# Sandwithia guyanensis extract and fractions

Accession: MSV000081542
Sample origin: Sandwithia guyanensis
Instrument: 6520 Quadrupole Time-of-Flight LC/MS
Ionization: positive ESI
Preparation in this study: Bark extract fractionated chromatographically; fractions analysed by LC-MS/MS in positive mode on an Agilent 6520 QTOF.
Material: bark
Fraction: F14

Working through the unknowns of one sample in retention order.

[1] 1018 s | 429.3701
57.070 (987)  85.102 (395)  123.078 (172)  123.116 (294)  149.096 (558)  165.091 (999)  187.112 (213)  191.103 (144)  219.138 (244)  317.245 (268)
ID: Ion formula probably C29H49O2+.
Peak formulas, by exact mass: 219.138: C14H19O2+; 187.112: C13H15O+; 165.091: C10H13O2+; 149.096: C10H13O+; 123.116: C9H15+; 85.102: C6H13+; 57.070: C4H9+

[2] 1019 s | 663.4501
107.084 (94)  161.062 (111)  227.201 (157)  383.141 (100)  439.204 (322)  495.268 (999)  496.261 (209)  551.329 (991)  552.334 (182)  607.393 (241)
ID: Likely Tris(2,4-di-tert-butylphenyl)phosphate, CC(C)(C)c1ccc(OP(=O)(Oc2ccc(C(C)(C)C)cc2C(C)(C)C)Oc2ccc(C(C)(C)C)cc2C(C)(C)C)c(C(C)(C)C)c1 (C42H63O4P, [M+H]+). Class: Organic phosphoric acids and derivatives.
Peak formulas, by exact mass: 607.393: C38H56O4P+; 551.329: C34H48O4P+; 495.268: C30H40O4P+; 439.204: C26H32O4P+; 383.141: C22H24O4P+
Possible structures for C42H63O4P [M+H]+ (probability): Tris(2,4-di-tert-butylphenyl)phosphate, CC(C)(C)c1ccc(OP(=O)(Oc2ccc(C(C)(C)C)cc2C(C)(C)C)Oc2ccc(C(C)(C)C)cc2C(C)(C)C)c(C(C)(C)C)c1: 0.81; not listed: 0.19

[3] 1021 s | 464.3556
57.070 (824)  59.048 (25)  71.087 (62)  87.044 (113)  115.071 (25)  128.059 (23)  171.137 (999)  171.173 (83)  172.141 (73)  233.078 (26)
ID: Likely Tetraethylene glycol di(2-ethylhexanoate), CCCCC(CC)C(=O)OCCOCCOCCOCCOC(=O)C(CC)CCCC or a close isomer (C24H46O7, [M+NH4]+).
Peak formulas, by exact mass: 171.137: C10H19O2+; 87.044: C4H7O2+; 57.070: C4H9+
Possible structures for C24H46O7 [M+NH4]+ (probability): Tetraethylene glycol di(2-ethylhexanoate), CCCCC(CC)C(=O)OCCOCCOCCOCCOC(=O)C(CC)CCCC: 0.36; not listed: 0.64

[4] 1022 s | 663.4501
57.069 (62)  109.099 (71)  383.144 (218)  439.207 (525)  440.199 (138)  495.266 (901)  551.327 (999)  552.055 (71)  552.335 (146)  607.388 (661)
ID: Likely Tris(2,4-di-tert-butylphenyl)phosphate, CC(C)(C)c1ccc(OP(=O)(Oc2ccc(C(C)(C)C)cc2C(C)(C)C)Oc2ccc(C(C)(C)C)cc2C(C)(C)C)c(C(C)(C)C)c1 (C42H63O4P, [M+H]+). Class: Organic phosphoric acids and derivatives.
Peak formulas, by exact mass: 552.335: C34H49O4P+•; 551.327: C34H48O4P+; 495.266: C30H40O4P+; 57.069: C4H9+ (piece *C(C)(C)C)
Possible structures for C42H63O4P [M+H]+ (probability): Tris(2,4-di-tert-butylphenyl)phosphate, CC(C)(C)c1ccc(OP(=O)(Oc2ccc(C(C)(C)C)cc2C(C)(C)C)Oc2ccc(C(C)(C)C)cc2C(C)(C)C)c(C(C)(C)C)c1: 0.81; not listed: 0.19

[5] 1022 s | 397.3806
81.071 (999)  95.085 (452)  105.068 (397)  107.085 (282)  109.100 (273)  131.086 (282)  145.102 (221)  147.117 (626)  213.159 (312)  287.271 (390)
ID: Ion formula probably C29H49+.

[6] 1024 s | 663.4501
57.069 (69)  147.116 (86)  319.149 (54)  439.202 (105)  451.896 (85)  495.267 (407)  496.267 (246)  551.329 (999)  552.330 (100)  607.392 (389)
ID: Likely Tris(2,4-di-tert-butylphenyl)phosphate, CC(C)(C)c1ccc(OP(=O)(Oc2ccc(C(C)(C)C)cc2C(C)(C)C)Oc2ccc(C(C)(C)C)cc2C(C)(C)C)c(C(C)(C)C)c1 (C42H63O4P, [M+H]+). Class: Organic phosphoric acids and derivatives.
Peak formulas, by exact mass: 607.392: C38H56O4P+; 551.329: C34H48O4P+; 495.267: C30H40O4P+; 439.202: C26H32O4P+; 319.149: C25H19+; 147.116: C11H15+; 57.069: C4H9+ (piece *C(C)(C)C)
Possible structures for C42H63O4P [M+H]+ (probability): Tris(2,4-di-tert-butylphenyl)phosphate, CC(C)(C)c1ccc(OP(=O)(Oc2ccc(C(C)(C)C)cc2C(C)(C)C)Oc2ccc(C(C)(C)C)cc2C(C)(C)C)c(C(C)(C)C)c1: 0.80; not listed: 0.20

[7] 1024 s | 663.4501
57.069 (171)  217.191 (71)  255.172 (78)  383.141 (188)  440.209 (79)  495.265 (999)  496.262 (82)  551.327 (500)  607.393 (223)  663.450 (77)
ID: Likely Tris(2,4-di-tert-butylphenyl)phosphate, CC(C)(C)c1ccc(OP(=O)(Oc2ccc(C(C)(C)C)cc2C(C)(C)C)Oc2ccc(C(C)(C)C)cc2C(C)(C)C)c(C(C)(C)C)c1 or a close isomer (C42H63O4P, [M+H]+).
Peak formulas, by exact mass: 663.450: C42H64O4P+ precursor; 607.393: C38H56O4P+; 551.327: C34H48O4P+; 495.265: C30H40O4P+; 383.141: C22H24O4P+; 255.172: C11H28O4P+; 57.069: C4H9+
Possible structures for C42H63O4P [M+H]+ (probability): Tris(2,4-di-tert-butylphenyl)phosphate, CC(C)(C)c1ccc(OP(=O)(Oc2ccc(C(C)(C)C)cc2C(C)(C)C)Oc2ccc(C(C)(C)C)cc2C(C)(C)C)c(C(C)(C)C)c1: 0.37; tris(3,5-ditert-butylphenyl) phosphate, CC(C)(C)c1cc(OP(=O)(Oc2cc(C(C)(C)C)cc(C(C)(C)C)c2)Oc2cc(C(C)(C)C)cc(C(C)(C)C)c2)cc(C(C)(C)C)c1: 0.04; not listed: 0.59

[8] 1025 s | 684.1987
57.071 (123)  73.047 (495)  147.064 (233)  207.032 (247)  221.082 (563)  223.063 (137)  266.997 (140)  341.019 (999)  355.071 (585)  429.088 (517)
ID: Reads as siloxane background ion.

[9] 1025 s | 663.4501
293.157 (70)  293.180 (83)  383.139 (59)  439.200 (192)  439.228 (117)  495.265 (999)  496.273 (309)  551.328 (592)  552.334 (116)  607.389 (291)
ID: Likely Tris(2,4-di-tert-butylphenyl)phosphate, CC(C)(C)c1ccc(OP(=O)(Oc2ccc(C(C)(C)C)cc2C(C)(C)C)Oc2ccc(C(C)(C)C)cc2C(C)(C)C)c(C(C)(C)C)c1 (C42H63O4P, [M+H]+). Class: Organic phosphoric acids and derivatives.
Peak formulas, by exact mass: 607.389: C38H56O4P+; 551.328: C34H48O4P+; 496.273: C30H41O4P+•; 495.265: C30H40O4P+
Possible structures for C42H63O4P [M+H]+ (probability): Tris(2,4-di-tert-butylphenyl)phosphate, CC(C)(C)c1ccc(OP(=O)(Oc2ccc(C(C)(C)C)cc2C(C)(C)C)Oc2ccc(C(C)(C)C)cc2C(C)(C)C)c(C(C)(C)C)c1: 0.80; not listed: 0.20

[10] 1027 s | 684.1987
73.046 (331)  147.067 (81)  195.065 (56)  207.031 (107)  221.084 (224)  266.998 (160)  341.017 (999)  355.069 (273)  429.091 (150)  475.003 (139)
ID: Reads as siloxane background ion.

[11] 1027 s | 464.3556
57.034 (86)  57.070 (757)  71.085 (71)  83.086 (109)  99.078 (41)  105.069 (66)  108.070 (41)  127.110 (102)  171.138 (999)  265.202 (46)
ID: Likely Tetraethylene glycol di(2-ethylhexanoate), CCCCC(CC)C(=O)OCCOCCOCCOCCOC(=O)C(CC)CCCC or a close isomer (C24H46O7, [M+NH4]+).
Peak formulas, by exact mass: 171.138: C10H19O2+; 83.086: C6H11+; 71.085: C5H11+; 57.070: C4H9+; 57.034: C3H5O+
Possible structures for C24H46O7 [M+NH4]+ (probability): Tetraethylene glycol di(2-ethylhexanoate), CCCCC(CC)C(=O)OCCOCCOCCOCCOC(=O)C(CC)CCCC: 0.36; not listed: 0.64

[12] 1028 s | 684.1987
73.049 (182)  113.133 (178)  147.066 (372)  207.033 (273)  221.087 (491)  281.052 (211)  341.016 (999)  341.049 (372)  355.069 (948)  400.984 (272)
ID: By mass alone: 113.133 C8H17+.

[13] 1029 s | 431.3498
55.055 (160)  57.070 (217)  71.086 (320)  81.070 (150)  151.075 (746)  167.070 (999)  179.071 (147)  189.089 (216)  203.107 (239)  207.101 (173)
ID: Ion C28H47O3+, likely [M+H]+ of C28H46O3; structure open.
Peak formulas, by exact mass: 203.107: C13H15O2+; 179.071: C10H11O3+; 167.070: C9H11O3+; 151.075: C9H11O2+; 81.070: C6H9+; 71.086: C5H11+; 57.070: C4H9+; 55.055: C4H7+
Possible structures for C28H46O3 [M+H]+ (probability): CC(=CCC1=C(O)C(C)=C(C)C(=O)C1=O)CCCC(C)CCCC(C)CCCC(C)C: 0.25; CC1=C(C)C2=C(CCC(C)(CCCC(C)CCCC(C)CCCC(C)C)O2)C(=O)C1=O: 0.19; 2-hexadecyl-2,7,8-trimethyl-3,4-dihydrochromene-5,6-dione, CCCCCCCCCCCCCCCCC1(C)CCC2=C(O1)C(C)=C(C)C(=O)C2=O: 0.03; not listed: 0.53

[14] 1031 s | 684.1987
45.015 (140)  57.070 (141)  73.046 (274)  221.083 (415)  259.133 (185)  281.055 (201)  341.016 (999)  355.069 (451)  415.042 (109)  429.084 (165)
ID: Reads as siloxane background ion.

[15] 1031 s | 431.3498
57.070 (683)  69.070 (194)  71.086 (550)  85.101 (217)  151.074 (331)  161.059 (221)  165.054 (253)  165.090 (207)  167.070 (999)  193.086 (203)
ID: Ion C28H47O3+, likely [M+H]+ of C28H46O3; structure open.
Peak formulas, by exact mass: 193.086: C11H13O3+; 167.070: C9H11O3+; 165.090: C10H13O2+; 165.054: C9H9O3+; 85.101: C6H13+; 71.086: C5H11+; 69.070: C5H9+; 57.070: C4H9+
Possible structures for C28H46O3 [M+H]+ (probability): CC(=CCC1=C(O)C(C)=C(C)C(=O)C1=O)CCCC(C)CCCC(C)CCCC(C)C: 0.25; CC1=C(C)C2=C(CCC(C)(CCCC(C)CCCC(C)CCCC(C)C)O2)C(=O)C1=O: 0.19; 2-hexadecyl-2,7,8-trimethyl-3,4-dihydrochromene-5,6-dione, CCCCCCCCCCCCCCCCC1(C)CCC2=C(O1)C(C)=C(C)C(=O)C2=O: 0.03; not listed: 0.53

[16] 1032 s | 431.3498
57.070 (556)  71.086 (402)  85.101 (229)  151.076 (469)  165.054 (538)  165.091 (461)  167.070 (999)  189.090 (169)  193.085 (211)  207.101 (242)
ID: Ion C28H47O3+, likely [M+H]+ of C28H46O3; structure open.
Peak formulas, by exact mass: 207.101: C12H15O3+; 193.085: C11H13O3+; 167.070: C9H11O3+; 165.091: C10H13O2+; 165.054: C9H9O3+; 151.076: C9H11O2+; 85.101: C6H13+; 71.086: C5H11+; 57.070: C4H9+
Possible structures for C28H46O3 [M+H]+ (probability): CC(=CCC1=C(O)C(C)=C(C)C(=O)C1=O)CCCC(C)CCCC(C)CCCC(C)C: 0.25; CC1=C(C)C2=C(CCC(C)(CCCC(C)CCCC(C)CCCC(C)C)O2)C(=O)C1=O: 0.19; 2-hexadecyl-2,7,8-trimethyl-3,4-dihydrochromene-5,6-dione, CCCCCCCCCCCCCCCCC1(C)CCC2=C(O1)C(C)=C(C)C(=O)C2=O: 0.03; not listed: 0.53

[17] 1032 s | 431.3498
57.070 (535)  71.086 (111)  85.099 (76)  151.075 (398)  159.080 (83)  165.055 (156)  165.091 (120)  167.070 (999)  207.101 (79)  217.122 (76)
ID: Ion C28H47O3+, likely [M+H]+ of C28H46O3; structure open.
Peak formulas, by exact mass: 217.122: C14H17O2+; 207.101: C12H15O3+; 167.070: C9H11O3+; 165.091: C10H13O2+; 165.055: C9H9O3+; 159.080: C11H11O+; 151.075: C9H11O2+; 71.086: C5H11+; 57.070: C4H9+
Possible structures for C28H46O3 [M+H]+ (probability): CC(=CCC1=C(O)C(C)=C(C)C(=O)C1=O)CCCC(C)CCCC(C)CCCC(C)C: 0.25; CC1=C(C)C2=C(CCC(C)(CCCC(C)CCCC(C)CCCC(C)C)O2)C(=O)C1=O: 0.19; 2-hexadecyl-2,7,8-trimethyl-3,4-dihydrochromene-5,6-dione, CCCCCCCCCCCCCCCCC1(C)CCC2=C(O1)C(C)=C(C)C(=O)C2=O: 0.03; not listed: 0.53

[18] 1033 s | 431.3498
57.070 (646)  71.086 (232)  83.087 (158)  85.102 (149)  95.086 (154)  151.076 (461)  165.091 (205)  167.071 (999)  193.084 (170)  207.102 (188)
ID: Ion C28H47O3+, likely [M+H]+ of C28H46O3; structure open.
Peak formulas, by exact mass: 207.102: C12H15O3+; 167.071: C9H11O3+; 165.091: C10H13O2+; 151.076: C9H11O2+; 95.086: C7H11+; 85.102: C6H13+; 83.087: C6H11+; 71.086: C5H11+; 57.070: C4H9+
Possible structures for C28H46O3 [M+H]+ (probability): CC(=CCC1=C(O)C(C)=C(C)C(=O)C1=O)CCCC(C)CCCC(C)CCCC(C)C: 0.25; CC1=C(C)C2=C(CCC(C)(CCCC(C)CCCC(C)CCCC(C)C)O2)C(=O)C1=O: 0.19; 2-hexadecyl-2,7,8-trimethyl-3,4-dihydrochromene-5,6-dione, CCCCCCCCCCCCCCCCC1(C)CCC2=C(O1)C(C)=C(C)C(=O)C2=O: 0.03; not listed: 0.53

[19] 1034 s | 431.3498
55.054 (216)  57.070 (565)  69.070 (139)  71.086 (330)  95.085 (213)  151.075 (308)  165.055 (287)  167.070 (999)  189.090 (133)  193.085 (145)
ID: Ion formula probably C28H47O3+.
Peak formulas, by exact mass: 193.085: C11H13O3+; 167.070: C9H11O3+; 165.055: C9H9O3+; 151.075: C9H11O2+; 95.085: C7H11+; 71.086: C5H11+; 69.070: C5H9+; 57.070: C4H9+; 55.054: C4H7+
Possible structures for C28H46O3 [M+H]+ (probability): CC(=CCC1=C(O)C(C)=C(C)C(=O)C1=O)CCCC(C)CCCC(C)CCCC(C)C: 0.09; CC1=C(C)C2=C(CCC(C)(CCCC(C)CCCC(C)CCCC(C)C)O2)C(=O)C1=O: 0.07; COC1=C(CC=C(C)CCCC(C)CCCC(C)CCCC(C)C)C(=O)C(C)=CC1=O: 0.04; Cc1c(O)cc2c(c1C)OC(C)(CCCC(C)CCCC(C)CCCC(C)C)CC2=O: 0.03; not listed: 0.77

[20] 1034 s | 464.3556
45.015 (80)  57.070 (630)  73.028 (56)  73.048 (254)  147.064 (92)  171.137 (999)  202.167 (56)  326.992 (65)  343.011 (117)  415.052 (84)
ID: Likely Tetraethylene glycol di(2-ethylhexanoate), CCCCC(CC)C(=O)OCCOCCOCCOCCOC(=O)C(CC)CCCC (C24H46O7, [M+NH4]+). A better scan would help confirm this.
Peak formulas, by exact mass: 171.137: C10H19O2+ (piece *CCOC(=O)C(CC)CCCC); 73.028: C3H5O2+; 57.070: C4H9+ (piece *CCCC)
Possible structures for C24H46O7 [M+NH4]+ (probability): Tetraethylene glycol di(2-ethylhexanoate), CCCCC(CC)C(=O)OCCOCCOCCOCCOC(=O)C(CC)CCCC: 0.70; not listed: 0.30

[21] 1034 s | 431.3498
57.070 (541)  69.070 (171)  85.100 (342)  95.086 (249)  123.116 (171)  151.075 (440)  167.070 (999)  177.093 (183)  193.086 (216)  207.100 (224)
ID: Composition C28H47O3+; not identified further. A better scan would help confirm this.
Peak formulas, by exact mass: 193.086: C11H13O3+; 167.070: C9H11O3+; 151.075: C9H11O2+; 95.086: C7H11+; 85.100: C6H13+; 69.070: C5H9+; 57.070: C4H9+

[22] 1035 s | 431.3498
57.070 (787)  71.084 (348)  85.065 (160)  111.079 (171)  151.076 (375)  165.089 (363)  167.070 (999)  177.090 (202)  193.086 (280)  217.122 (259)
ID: Ion formula probably C28H47O3+.
Peak formulas, by exact mass: 217.122: C14H17O2+; 193.086: C11H13O3+; 177.090: C11H13O2+; 167.070: C9H11O3+; 151.076: C9H11O2+; 85.065: C5H9O+; 57.070: C4H9+

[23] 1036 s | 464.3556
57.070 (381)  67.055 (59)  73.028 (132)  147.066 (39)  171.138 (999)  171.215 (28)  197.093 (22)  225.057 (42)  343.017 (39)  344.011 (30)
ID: Likely Tetraethylene glycol di(2-ethylhexanoate), CCCCC(CC)C(=O)OCCOCCOCCOCCOC(=O)C(CC)CCCC (C24H46O7, [M+NH4]+).
Peak formulas, by exact mass: 171.138: C10H19O2+ (piece *CCOC(=O)C(CC)CCCC); 73.028: C3H5O2+; 67.055: C5H7+; 57.070: C4H9+ (piece *CCCC)
Possible structures for C24H46O7 [M+NH4]+ (probability): Tetraethylene glycol di(2-ethylhexanoate), CCCCC(CC)C(=O)OCCOCCOCCOCCOC(=O)C(CC)CCCC: 0.89; not listed: 0.11

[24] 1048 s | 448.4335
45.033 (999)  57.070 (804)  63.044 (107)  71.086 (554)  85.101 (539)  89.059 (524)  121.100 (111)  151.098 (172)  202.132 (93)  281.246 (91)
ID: Tentatively 2-[2-(2-icosoxyethoxy)ethoxy]ethanol, CCCCCCCCCCCCCCCCCCCCOCCOCCOCCO or a related isomer (C26H54O4, [M+NH4]+).
Peak formulas, by exact mass: 85.101: C6H13+; 71.086: C5H11+; 63.044: C2H7O2+; 57.070: C4H9+; 45.033: C2H5O+
Possible structures for C26H54O4 [M+NH4]+ (probability): 2-[2-(2-icosoxyethoxy)ethoxy]ethanol, CCCCCCCCCCCCCCCCCCCCOCCOCCOCCO: 0.43; 1-[2-[2-(2-decoxyethoxy)ethoxy]ethoxy]decane, CCCCCCCCCCOCCOCCOCCOCCCCCCCCCC: 0.05; CC(C)CCCC(C)CCCC(C)CCCC(C)CCOCCOCCOCCO: 0.03; not listed: 0.49

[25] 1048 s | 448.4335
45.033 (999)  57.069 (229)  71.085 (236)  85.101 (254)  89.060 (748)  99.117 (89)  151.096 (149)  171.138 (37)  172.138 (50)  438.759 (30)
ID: Ion C26H58NO4+, likely [M+NH4]+ of C26H54O4; structure open.
Peak formulas, by exact mass: 151.096: C6H15O4+; 99.117: C7H15+; 85.101: C6H13+; 71.085: C5H11+; 45.033: C2H5O+
Possible structures for C26H54O4 [M+NH4]+ (probability): 2-[2-(2-icosoxyethoxy)ethoxy]ethanol, CCCCCCCCCCCCCCCCCCCCOCCOCCOCCO: 0.43; 1-[2-[2-(2-decoxyethoxy)ethoxy]ethoxy]decane, CCCCCCCCCCOCCOCCOCCOCCCCCCCCCC: 0.05; CC(C)CCCC(C)CCCC(C)CCCC(C)CCOCCOCCOCCO: 0.03; not listed: 0.49

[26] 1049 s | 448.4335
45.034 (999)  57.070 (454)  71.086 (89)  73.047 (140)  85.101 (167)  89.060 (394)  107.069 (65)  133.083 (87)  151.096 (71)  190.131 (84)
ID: Ion C26H58NO4+, likely [M+NH4]+ of C26H54O4; structure open.
Peak formulas, by exact mass: 151.096: C6H15O4+; 85.101: C6H13+; 71.086: C5H11+; 57.070: C4H9+; 45.034: C2H5O+
Possible structures for C26H54O4 [M+NH4]+ (probability): 2-[2-(2-icosoxyethoxy)ethoxy]ethanol, CCCCCCCCCCCCCCCCCCCCOCCOCCOCCO: 0.43; 1-[2-[2-(2-decoxyethoxy)ethoxy]ethoxy]decane, CCCCCCCCCCOCCOCCOCCOCCCCCCCCCC: 0.05; CC(C)CCCC(C)CCCC(C)CCCC(C)CCOCCOCCOCCO: 0.03; not listed: 0.49

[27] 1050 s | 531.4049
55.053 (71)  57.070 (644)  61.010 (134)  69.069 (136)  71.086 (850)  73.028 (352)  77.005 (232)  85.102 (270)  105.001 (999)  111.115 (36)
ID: Likely CCCCCCCCCCCCOC(=O)CCSCCC(=O)OCCCCCCC(O)CCCCC or a close isomer (C30H58O5S, [M+H]+).
Peak formulas, by exact mass: 105.001: C3H5O2S+; 85.102: C6H13+; 77.005: C2H5OS+; 73.028: C3H5O2+; 71.086: C5H11+; 69.069: C5H9+; 61.010: C2H5S+; 57.070: C4H9+; 55.053: C4H7+
Possible structures for C30H58O5S [M+H]+ (probability): Didodecyl 3,3'-sulphinylbispropionate, CCCCCCCCCCCCOC(=O)CC[S+]([O-])CCC(=O)OCCCCCCCCCCCC: 0.30; CCCCCCCCCCCCOC(=O)CCSCCC(=O)OCCCCCCC(O)CCCCC: 0.05; CCCCCCCCCCCCOC(=O)CCSCC(O)C(=O)OCCCCCCCCCCCC: 0.04; CC(C)CCCCCCCCCOC(=O)CC[S+]([O-])CCC(=O)OCCCCCCCCCC(C)C (in silico): 0.03; CCCCCCCCCCCCOC(=O)CCSCCC(=O)OCCCCCCCCCCCCO (in silico): 0.03; not listed: 0.55

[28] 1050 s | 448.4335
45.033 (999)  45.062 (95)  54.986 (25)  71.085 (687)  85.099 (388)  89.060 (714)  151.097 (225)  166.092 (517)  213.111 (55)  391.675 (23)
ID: By mass alone: 89.060 C4H9O2+, 45.033 C2H5O+. Commonly read as 89.060 (polyethylene glycol unit), though other structures fit.

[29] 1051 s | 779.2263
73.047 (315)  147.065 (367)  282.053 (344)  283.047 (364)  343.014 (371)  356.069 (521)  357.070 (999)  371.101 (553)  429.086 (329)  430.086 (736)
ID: Not annotated.

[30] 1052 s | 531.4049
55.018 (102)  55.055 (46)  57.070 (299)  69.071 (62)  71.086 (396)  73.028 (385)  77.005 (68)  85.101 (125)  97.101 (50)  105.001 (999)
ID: Likely CCCCCCCCCCCCOC(=O)CCSCCC(=O)OCCCCCCC(O)CCCCC or a close isomer (C30H58O5S, [M+H]+). Class: Carboxylic acids and derivatives.
Peak formulas, by exact mass: 105.001: C3H5O2S+; 97.101: C7H13+; 85.101: C6H13+; 77.005: C2H5OS+; 73.028: C3H5O2+; 71.086: C5H11+; 69.071: C5H9+; 57.070: C4H9+; 55.055: C4H7+; 55.018: C3H3O+
Possible structures for C30H58O5S [M+H]+ (probability): Didodecyl 3,3'-sulphinylbispropionate, CCCCCCCCCCCCOC(=O)CC[S+]([O-])CCC(=O)OCCCCCCCCCCCC: 0.30; CCCCCCCCCCCCOC(=O)CCSCCC(=O)OCCCCCCC(O)CCCCC: 0.05; CCCCCCCCCCCCOC(=O)CCSCC(O)C(=O)OCCCCCCCCCCCC: 0.04; CC(C)CCCCCCCCCOC(=O)CC[S+]([O-])CCC(=O)OCCCCCCCCCC(C)C (in silico): 0.03; CCCCCCCCCCCCOC(=O)CCSCCC(=O)OCCCCCCCCCCCCO (in silico): 0.03; not listed: 0.55

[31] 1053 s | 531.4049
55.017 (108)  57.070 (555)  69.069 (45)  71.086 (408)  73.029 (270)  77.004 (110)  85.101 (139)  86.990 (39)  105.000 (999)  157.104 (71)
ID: Likely CCCCCCCCCCCCOC(=O)CCSCCC(=O)OCCCCCCC(O)CCCCC or a close isomer (C30H58O5S, [M+H]+). Class: Carboxylic acids and derivatives.
Peak formulas, by exact mass: 157.104: C9H17S+; 105.000: C3H5O2S+; 85.101: C6H13+; 73.029: C3H5O2+; 71.086: C5H11+; 69.069: C5H9+; 57.070: C4H9+; 55.017: C3H3O+
Possible structures for C30H58O5S [M+H]+ (probability): Didodecyl 3,3'-sulphinylbispropionate, CCCCCCCCCCCCOC(=O)CC[S+]([O-])CCC(=O)OCCCCCCCCCCCC: 0.30; CCCCCCCCCCCCOC(=O)CCSCCC(=O)OCCCCCCC(O)CCCCC: 0.05; CCCCCCCCCCCCOC(=O)CCSCC(O)C(=O)OCCCCCCCCCCCC: 0.04; CC(C)CCCCCCCCCOC(=O)CC[S+]([O-])CCC(=O)OCCCCCCCCCC(C)C (in silico): 0.03; CCCCCCCCCCCCOC(=O)CCSCCC(=O)OCCCCCCCCCCCCO (in silico): 0.03; not listed: 0.55

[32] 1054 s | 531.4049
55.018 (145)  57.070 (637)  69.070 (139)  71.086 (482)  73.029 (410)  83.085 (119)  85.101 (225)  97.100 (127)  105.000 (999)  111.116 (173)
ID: Likely CCCCCCCCCCCCOC(=O)CCSCCC(=O)OCCCCCCC(O)CCCCC or a close isomer (C30H58O5S, [M+H]+). Class: Carboxylic acids and derivatives.
Peak formulas, by exact mass: 111.116: C8H15+; 105.000: C3H5O2S+; 85.101: C6H13+; 83.085: C6H11+; 73.029: C3H5O2+; 71.086: C5H11+; 69.070: C5H9+; 57.070: C4H9+; 55.018: C3H3O+
Possible structures for C30H58O5S [M+H]+ (probability): Didodecyl 3,3'-sulphinylbispropionate, CCCCCCCCCCCCOC(=O)CC[S+]([O-])CCC(=O)OCCCCCCCCCCCC: 0.30; CCCCCCCCCCCCOC(=O)CCSCCC(=O)OCCCCCCC(O)CCCCC: 0.05; CCCCCCCCCCCCOC(=O)CCSCC(O)C(=O)OCCCCCCCCCCCC: 0.04; CC(C)CCCCCCCCCOC(=O)CC[S+]([O-])CCC(=O)OCCCCCCCCCC(C)C (in silico): 0.03; CCCCCCCCCCCCOC(=O)CCSCCC(=O)OCCCCCCCCCCCCO (in silico): 0.03; not listed: 0.55

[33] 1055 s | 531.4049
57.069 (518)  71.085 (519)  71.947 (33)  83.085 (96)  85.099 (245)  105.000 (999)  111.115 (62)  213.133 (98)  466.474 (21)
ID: Likely CCCCCCCCCCCCOC(=O)CCSCCC(=O)OCCCCCCC(O)CCCCC or a close isomer (C30H58O5S, [M+H]+). Class: Carboxylic acids and derivatives.
Peak formulas, by exact mass: 105.000: C3H5O2S+; 83.085: C6H11+; 71.085: C5H11+; 57.069: C4H9+
Possible structures for C30H58O5S [M+H]+ (probability): Didodecyl 3,3'-sulphinylbispropionate, CCCCCCCCCCCCOC(=O)CC[S+]([O-])CCC(=O)OCCCCCCCCCCCC: 0.30; CCCCCCCCCCCCOC(=O)CCSCCC(=O)OCCCCCCC(O)CCCCC: 0.05; CCCCCCCCCCCCOC(=O)CCSCC(O)C(=O)OCCCCCCCCCCCC: 0.04; CC(C)CCCCCCCCCOC(=O)CC[S+]([O-])CCC(=O)OCCCCCCCCCC(C)C (in silico): 0.03; CCCCCCCCCCCCOC(=O)CCSCCC(=O)OCCCCCCCCCCCCO (in silico): 0.03; not listed: 0.55

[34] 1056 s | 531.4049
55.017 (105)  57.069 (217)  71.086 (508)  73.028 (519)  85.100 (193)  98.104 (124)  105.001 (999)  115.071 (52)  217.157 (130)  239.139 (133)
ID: By mass alone: 73.028 C3H5O2+, 71.086 C5H11+.
